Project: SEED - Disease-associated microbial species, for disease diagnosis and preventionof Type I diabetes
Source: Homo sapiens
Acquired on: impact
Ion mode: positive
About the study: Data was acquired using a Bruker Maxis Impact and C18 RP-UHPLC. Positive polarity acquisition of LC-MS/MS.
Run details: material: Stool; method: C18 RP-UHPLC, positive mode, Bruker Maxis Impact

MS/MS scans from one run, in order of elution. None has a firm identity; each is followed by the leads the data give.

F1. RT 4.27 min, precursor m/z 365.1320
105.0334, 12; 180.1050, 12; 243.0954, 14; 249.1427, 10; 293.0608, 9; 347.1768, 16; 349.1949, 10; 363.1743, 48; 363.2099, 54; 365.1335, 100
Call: Tentative composition C20H22NaO5+. This ion alone may not settle the call.

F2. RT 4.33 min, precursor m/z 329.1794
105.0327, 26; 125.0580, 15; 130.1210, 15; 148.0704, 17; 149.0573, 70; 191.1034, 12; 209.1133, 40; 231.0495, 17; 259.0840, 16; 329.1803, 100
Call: Formula: undetermined. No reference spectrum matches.

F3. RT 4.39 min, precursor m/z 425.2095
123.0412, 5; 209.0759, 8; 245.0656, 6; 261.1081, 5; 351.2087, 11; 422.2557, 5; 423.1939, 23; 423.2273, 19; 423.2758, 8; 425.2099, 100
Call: Mass differences fit C2H2O3 to 351.2087. Formula: undetermined. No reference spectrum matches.

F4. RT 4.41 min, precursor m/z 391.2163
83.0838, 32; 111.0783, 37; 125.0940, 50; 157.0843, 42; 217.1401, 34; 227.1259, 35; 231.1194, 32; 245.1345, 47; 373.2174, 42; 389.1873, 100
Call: Fragments with one fitting formula: 83.0838 C6H11+. Formula: undetermined. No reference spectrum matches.

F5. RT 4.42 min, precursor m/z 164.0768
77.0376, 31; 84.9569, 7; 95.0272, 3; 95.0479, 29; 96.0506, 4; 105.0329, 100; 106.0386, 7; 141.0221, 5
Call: Tentative composition C10H11O2+. What was isolated is the M+1 isotope of that ion.

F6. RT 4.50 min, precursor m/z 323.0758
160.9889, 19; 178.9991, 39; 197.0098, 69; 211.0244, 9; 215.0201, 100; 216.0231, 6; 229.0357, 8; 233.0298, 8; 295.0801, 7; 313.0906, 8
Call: Likely metal adduct ion.

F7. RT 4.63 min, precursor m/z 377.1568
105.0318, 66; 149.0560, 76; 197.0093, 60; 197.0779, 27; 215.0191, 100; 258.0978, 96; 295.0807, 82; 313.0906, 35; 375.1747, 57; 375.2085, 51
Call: Ranked ion formulas (unconfirmed): C15H25N2O9+ (score 0.24, explains 77%). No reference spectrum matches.

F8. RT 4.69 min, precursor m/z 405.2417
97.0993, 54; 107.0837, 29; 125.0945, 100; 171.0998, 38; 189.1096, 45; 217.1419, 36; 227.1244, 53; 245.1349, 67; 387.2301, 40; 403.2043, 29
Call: Mass differences fit H2O to 387.2301. Formula: undetermined. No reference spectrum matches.

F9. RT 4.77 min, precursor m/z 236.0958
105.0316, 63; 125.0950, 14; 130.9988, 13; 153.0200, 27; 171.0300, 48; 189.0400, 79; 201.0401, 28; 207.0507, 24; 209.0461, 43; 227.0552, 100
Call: Likely calcium adduct ion: CaC11H18NO2+.

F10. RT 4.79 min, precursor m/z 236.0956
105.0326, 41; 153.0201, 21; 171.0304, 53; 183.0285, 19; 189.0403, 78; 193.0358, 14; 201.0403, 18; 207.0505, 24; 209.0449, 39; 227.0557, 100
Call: Likely calcium adduct ion: CaC11H18NO2+.

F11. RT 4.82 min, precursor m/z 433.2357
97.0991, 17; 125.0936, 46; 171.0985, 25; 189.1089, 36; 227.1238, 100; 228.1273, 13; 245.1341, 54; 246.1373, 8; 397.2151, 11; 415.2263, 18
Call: Tentative composition C23H38KO5+. This ion alone may not settle the call. Some main peaks are unassigned, so the spectrum may be mixed.

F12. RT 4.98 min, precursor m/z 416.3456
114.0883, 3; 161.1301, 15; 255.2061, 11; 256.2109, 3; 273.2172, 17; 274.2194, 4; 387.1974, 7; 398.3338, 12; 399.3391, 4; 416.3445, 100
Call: Mass differences fit H2O to 398.3338. Ranked ion formulas (unconfirmed): C22H46N3O4+ (score 0.22, explains 42%). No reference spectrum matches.

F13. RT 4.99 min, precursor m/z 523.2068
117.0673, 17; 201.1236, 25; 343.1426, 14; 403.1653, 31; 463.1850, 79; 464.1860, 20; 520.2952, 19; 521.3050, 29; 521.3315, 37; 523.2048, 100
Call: Mass differences fit C2H4O2 to 463.1850, C6H12O6 to 343.1426. Formula: undetermined. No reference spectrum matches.

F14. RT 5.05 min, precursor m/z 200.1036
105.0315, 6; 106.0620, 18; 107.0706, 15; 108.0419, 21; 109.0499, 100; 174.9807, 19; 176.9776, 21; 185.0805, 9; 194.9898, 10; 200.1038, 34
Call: Ranked ion formulas (unconfirmed): C8H14N3O3+ (score 0.16, explains 49%). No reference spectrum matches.

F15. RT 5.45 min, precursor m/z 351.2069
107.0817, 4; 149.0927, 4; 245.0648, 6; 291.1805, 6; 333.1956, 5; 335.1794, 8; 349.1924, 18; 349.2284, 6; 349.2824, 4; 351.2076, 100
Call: Tentative composition C22H27N2O2+.

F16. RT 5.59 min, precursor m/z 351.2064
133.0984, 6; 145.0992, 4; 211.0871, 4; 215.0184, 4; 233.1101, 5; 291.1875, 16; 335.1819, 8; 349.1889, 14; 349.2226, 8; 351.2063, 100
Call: Mass differences fit C2H4O2 to 291.1875. Formula: undetermined. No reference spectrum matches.

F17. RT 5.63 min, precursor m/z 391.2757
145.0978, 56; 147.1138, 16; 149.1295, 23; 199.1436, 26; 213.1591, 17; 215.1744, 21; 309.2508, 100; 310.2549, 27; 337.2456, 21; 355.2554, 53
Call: Mass differences fit 2 H2O to 355.2554, 3 H2O to 337.2456. Formula: undetermined. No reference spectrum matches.

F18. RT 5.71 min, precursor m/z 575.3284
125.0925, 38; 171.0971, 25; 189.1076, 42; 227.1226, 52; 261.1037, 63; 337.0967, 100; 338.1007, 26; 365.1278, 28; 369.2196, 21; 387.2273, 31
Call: Ranked ion formulas (unconfirmed): C30H47N4O5S+ (score 0.14, explains 90%). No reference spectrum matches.

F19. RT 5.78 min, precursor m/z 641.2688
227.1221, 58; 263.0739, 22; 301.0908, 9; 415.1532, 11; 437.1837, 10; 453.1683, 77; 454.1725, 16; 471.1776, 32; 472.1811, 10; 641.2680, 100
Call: Ranked ion formulas (unconfirmed): C33H41N2O11+ (score 0.13, explains 92%). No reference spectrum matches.

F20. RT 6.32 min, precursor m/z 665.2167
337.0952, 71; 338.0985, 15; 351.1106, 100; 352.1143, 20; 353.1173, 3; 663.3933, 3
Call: Ranked ion formulas (unconfirmed): C42H33O8+ (score 0.16, explains 89%). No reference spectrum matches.

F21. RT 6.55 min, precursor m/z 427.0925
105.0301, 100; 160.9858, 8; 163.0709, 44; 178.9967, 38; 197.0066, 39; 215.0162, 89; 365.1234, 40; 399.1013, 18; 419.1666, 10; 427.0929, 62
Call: Ranked ion formulas (unconfirmed): C16H19N4O8S+ (score 0.16, explains 71%). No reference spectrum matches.

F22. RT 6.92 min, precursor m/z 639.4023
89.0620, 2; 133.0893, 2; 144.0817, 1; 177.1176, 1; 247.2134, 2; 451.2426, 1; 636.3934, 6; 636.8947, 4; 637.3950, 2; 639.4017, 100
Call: Tentative composition C33H60NaO10+. This ion alone may not settle the call.

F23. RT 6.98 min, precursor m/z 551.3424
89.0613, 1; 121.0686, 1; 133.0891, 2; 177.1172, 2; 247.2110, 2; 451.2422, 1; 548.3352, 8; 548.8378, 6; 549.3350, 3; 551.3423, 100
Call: Fragments with one fitting formula: 89.0613 C4H9O2+. Formula: undetermined. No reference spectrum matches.

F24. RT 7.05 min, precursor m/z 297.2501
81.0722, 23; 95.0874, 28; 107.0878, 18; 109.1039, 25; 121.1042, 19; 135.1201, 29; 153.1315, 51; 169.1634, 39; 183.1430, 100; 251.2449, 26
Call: Mass differences fit CH2O2 to 251.2449. Fragments with one fitting formula: 95.0874 C7H11+. Formula: undetermined. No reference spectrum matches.

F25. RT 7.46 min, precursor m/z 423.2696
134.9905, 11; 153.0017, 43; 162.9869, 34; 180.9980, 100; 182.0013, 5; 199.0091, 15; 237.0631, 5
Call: Ranked ion formulas (unconfirmed): C23H39N2O3S+ (score 0.09, explains 89%). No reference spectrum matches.

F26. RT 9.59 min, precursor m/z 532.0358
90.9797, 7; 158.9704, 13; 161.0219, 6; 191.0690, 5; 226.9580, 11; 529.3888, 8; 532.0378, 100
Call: Likely inorganic or metal-containing ion.

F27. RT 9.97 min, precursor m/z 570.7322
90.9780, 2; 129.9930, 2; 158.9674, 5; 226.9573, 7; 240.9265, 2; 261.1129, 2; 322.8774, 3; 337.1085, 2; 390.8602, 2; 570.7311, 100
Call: Likely inorganic or metal-containing ion.

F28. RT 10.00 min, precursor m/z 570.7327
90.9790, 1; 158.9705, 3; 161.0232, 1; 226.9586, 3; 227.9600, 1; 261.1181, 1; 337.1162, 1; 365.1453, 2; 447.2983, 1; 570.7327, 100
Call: Likely inorganic or metal-containing ion.

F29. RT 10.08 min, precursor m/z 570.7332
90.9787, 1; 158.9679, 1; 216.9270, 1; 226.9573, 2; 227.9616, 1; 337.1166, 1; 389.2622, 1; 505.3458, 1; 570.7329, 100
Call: Likely inorganic or metal-containing ion.

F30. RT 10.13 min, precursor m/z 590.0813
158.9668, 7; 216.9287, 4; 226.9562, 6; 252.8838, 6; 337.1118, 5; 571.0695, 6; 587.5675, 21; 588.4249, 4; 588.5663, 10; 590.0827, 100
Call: Likely inorganic or metal-containing ion.

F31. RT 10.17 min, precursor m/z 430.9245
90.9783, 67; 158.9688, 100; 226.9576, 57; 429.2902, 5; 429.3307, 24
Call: Likely inorganic or metal-containing ion.

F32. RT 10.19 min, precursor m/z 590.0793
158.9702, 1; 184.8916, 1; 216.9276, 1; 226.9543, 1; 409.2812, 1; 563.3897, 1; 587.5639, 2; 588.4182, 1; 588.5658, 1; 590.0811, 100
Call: Likely inorganic or metal-containing ion.

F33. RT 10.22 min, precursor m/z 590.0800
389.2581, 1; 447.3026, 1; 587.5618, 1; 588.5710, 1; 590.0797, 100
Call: Likely inorganic or metal-containing ion. This scan alone may not settle the call.

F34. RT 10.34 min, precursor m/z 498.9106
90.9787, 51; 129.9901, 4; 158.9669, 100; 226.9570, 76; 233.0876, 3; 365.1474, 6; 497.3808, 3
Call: Likely inorganic or metal-containing ion.
